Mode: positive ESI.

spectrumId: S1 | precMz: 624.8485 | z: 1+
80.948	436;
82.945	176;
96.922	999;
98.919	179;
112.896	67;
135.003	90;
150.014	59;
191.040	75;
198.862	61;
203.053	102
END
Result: Reads as inorganic or metal-containing ion. (p = 0.80). tR 16 s.

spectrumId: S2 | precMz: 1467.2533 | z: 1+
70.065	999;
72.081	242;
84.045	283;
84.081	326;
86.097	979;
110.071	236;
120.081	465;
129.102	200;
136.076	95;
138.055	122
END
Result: Small ions: 138.055 C7H8NO2+, 136.076 C8H10NO+, 129.102 C6H13N2O+, 120.081 C8H10N+, 110.071 C5H8N3+, 86.097 C5H12N+, 84.081 C5H10N+, 84.045 C4H6NO+, 72.081 C4H10N+, 70.065 C4H8N+. Possible markers: 120.081 (phenylalanine immonium), 110.071 (histidine immonium), 86.097 (leucine or isoleucine immonium). No formula scored well. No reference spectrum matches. tR 230 s.

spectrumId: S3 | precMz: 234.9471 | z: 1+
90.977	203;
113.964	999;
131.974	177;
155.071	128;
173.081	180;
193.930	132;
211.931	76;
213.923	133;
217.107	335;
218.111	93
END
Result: Reads as inorganic or metal-containing ion. A better scan would help confirm this. (p = 0.78). tR 92 s.

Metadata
Sample origin: Mus musculus
MS platform: Q Exactive
Material: serum
Method: C18 positive mode DDA Q Exactive
Study: Maternal Infant Mouse Antibiotics
